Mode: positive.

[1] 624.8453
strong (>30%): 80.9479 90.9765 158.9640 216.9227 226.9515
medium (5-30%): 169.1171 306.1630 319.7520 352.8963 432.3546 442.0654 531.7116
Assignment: Reads as inorganic or metal-containing ion. (p = 0.80). tR 7.4 min.

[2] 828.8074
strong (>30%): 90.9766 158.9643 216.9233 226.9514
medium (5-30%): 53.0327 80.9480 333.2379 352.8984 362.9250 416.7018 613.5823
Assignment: Likely salt cluster ion: C11H11O22ClNa13+. (p = 0.81). tR 8.1 min.

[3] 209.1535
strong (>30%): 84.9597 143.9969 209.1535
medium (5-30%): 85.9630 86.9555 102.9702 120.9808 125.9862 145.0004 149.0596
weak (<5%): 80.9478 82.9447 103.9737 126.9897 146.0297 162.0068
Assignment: Ion formula probably C13H21O2+. The call may need more than this one scan. Much of the strong signal is not assigned to this ion. tR 6.1 min.

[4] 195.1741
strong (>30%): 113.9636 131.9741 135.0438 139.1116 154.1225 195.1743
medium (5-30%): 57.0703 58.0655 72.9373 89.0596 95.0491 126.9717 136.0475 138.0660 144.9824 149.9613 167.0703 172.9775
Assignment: Ion C13H23O+, likely [M+H]+ of C13H22O; structure open. Much of the strong signal is not assigned to this ion. tR 6.0 min.

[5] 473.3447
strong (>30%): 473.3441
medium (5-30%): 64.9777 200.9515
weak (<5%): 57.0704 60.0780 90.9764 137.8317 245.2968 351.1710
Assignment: Ion formula C24H50NaO7+; adduct and structure open. Another ion of the same compound would help confirm this. tR 7.0 min.

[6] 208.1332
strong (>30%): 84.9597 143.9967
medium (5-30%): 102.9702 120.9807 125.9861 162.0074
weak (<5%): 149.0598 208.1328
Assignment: Ion formula probably C12H18NO2+. Much of the strong signal is not assigned to this ion. tR 5.9 min.

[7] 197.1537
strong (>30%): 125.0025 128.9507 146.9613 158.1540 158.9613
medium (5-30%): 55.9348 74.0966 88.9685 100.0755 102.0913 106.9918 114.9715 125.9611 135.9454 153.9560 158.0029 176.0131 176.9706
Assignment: Ion formula probably C12H21O2+. The call may need more than this one scan. Much of the strong signal is not assigned to this ion. tR 4.6 min.

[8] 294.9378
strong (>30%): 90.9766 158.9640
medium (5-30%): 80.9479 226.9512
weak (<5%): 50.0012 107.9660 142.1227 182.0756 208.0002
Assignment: Reads as inorganic or metal-containing ion. (p = 0.80). tR 5.4 min.

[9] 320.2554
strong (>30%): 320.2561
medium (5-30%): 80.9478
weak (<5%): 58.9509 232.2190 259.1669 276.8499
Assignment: Ion formula C18H35NNaO2+; adduct and structure open. Another ion of the same compound would help confirm this. tR 6.6 min.

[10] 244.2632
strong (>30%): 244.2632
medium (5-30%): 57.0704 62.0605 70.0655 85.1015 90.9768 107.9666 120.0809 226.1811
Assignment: Ion formula probably C15H34NO+. tR 5.2 min.

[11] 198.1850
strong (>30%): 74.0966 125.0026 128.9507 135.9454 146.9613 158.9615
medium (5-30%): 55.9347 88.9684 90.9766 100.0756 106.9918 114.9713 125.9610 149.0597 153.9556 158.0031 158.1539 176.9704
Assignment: Ion formula probably C12H24NO+. The call may need more than this one scan. Much of the strong signal is not assigned to this ion. tR 5.5 min.

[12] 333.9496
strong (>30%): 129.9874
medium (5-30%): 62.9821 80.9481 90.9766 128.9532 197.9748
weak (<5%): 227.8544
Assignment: Reads as inorganic or metal-containing ion. (p = 0.80). tR 8.0 min.

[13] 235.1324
strong (>30%): 57.0703 [C4H9+] 152.9473 170.9575 179.0704 [C10H11O3+ (C4H8 lost)] 179.1067 [C11H15O2+ (C3H4O lost)] 235.1341 [precursor]
medium (5-30%): 70.0570 79.0953 88.0215 93.0010 186.7814
Assignment: Ion C14H19O3+, likely [M+H]+ of C14H18O3; structure open. This scan alone may not settle the call. (p = 0.71). tR 5.3 min.

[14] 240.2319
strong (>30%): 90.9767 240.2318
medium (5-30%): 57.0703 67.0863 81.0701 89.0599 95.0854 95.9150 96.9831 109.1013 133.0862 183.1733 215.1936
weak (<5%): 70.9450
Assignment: Ion formula probably C15H30NO+. May be an in-source fragment. tR 4.9 min.

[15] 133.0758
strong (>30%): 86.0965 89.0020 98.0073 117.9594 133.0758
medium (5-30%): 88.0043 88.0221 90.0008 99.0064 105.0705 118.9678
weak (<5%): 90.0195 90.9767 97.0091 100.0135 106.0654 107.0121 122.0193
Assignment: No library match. No confident formula. tR 6.2 min.

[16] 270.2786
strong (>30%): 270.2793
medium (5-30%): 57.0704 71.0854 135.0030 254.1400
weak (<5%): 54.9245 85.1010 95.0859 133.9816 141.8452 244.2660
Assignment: Ion formula C17H36NO+; adduct and structure open. tR 8.2 min.

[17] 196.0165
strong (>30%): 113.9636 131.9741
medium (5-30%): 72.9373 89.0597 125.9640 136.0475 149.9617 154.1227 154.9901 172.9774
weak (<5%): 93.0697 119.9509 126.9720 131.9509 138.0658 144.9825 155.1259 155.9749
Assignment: Reads as inorganic or metal-containing ion. (p = 0.80). tR 6.7 min.

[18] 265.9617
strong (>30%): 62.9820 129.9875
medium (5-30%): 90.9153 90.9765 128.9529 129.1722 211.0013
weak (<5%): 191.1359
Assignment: Reads as inorganic or metal-containing ion. (p = 0.80). tR 6.7 min.

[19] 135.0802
strong (>30%): 71.0293 79.0544 [C6H7+ (C3H4O lost)] 91.0541 [C7H7+ (C2H4O lost)] 135.0804 [precursor]
medium (5-30%): 55.0184 [C3H3O+ (C6H8 lost)] 80.0346 83.0380 91.0005 93.0698 [C7H9+ (C2H2O lost)] 94.0400 94.0653 100.0057 100.0247 107.0488 [C7H7O+ (C2H4 lost)] 107.0852 [C8H11+ (CO lost)] 117.0699 [C9H9+ (H2O lost)] 118.0655
weak (<5%): 108.0817
Assignment: Ion formula C9H11O+; adduct and structure open. (p = 0.94). tR 6.9 min.

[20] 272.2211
strong (>30%): 90.0549 [C3H8NO2+]
weak (<5%): 57.0704 67.0546 71.0858 74.9777 95.0848 109.1013 141.8868 189.1117
Assignment: Likely 2-(dodecanoylamino)propanoic acid, CCCCCCCCCCCC(=O)NC(C)C(=O)O or a close isomer (C15H29NO3, [M+H]+). Class: Carboxylic acids and derivatives. (p = 0.80). tR 7.2 min.
Ranked candidates for C15H29NO3 [M+H]+: 2-(dodecanoylamino)propanoic acid, CCCCCCCCCCCC(=O)NC(C)C(=O)O 20%; N-Dodecanoyl-N-methylglycine, CCCCCCCCCCCC(=O)N(C)CC(=O)O 17%; not listed 63%

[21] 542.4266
strong (>30%): 89.0597 [C4H9O2+] 133.0856 [C6H13O3+]
medium (5-30%): 57.0703 [C4H9+] 64.9776 71.0857 [C5H11+] 73.0648 [C4H9O+] 85.1012 [C6H13+] 90.9770 177.1111 [C8H17O4+] 328.2231 385.9413 433.3066
Assignment: Tentatively CCCCCCCCCCCOCCOCCOCCOCCOCCOCCOCCOCCO or a related isomer (C27H56O9, [M+NH4]+). Class: Organooxygen compounds. (p = 0.59). tR 6.6 min.
Ranked candidates for C27H56O9 [M+NH4]+: CCCCCCCCCCCOCCOCCOCCOCCOCCOCCOCCOCCO 59%; not listed 41%

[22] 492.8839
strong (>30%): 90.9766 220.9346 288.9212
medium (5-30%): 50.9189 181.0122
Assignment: Reads as inorganic or metal-containing ion. (p = 0.80). tR 5.9 min.

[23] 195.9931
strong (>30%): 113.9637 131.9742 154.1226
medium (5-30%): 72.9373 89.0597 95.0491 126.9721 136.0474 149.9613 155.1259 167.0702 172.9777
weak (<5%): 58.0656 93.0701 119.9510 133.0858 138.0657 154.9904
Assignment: Reads as inorganic or metal-containing ion. (p = 0.80). tR 5.7 min.

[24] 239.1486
strong (>30%): 89.0597 [C4H9O2+] 90.9768 133.0858 [C6H13O3+]
medium (5-30%): 57.0705 [C4H9+] 81.0697 [C6H9+] 83.0856 [C6H11+] 95.0855 [C7H11+] 103.9539 105.0337 [C7H5O+] 117.1100 223.9254
Assignment: Tentatively pentaethylene glycol, OCCOCCOCCOCCOCCO (C10H22O6, [M+H]+). Class: Organooxygen compounds. (p = 0.61). tR 4.9 min.
Ranked candidates for C10H22O6 [M+H]+: pentaethylene glycol, OCCOCCOCCOCCOCCO 61%; not listed 39%

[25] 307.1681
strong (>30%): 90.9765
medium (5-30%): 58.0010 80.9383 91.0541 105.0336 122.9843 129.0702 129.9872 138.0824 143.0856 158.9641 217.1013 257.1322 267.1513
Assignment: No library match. No confident formula. tR 6.9 min.

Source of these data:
MS platform: Q Exactive
Run type: blank
Method: C18 RP UHPLC positive, Q Exactive
Study: Neurogerm Core buffer-stored samples.
Tags: GNPS, Metabolomics, Stool, Feces, Buffered, Optimization
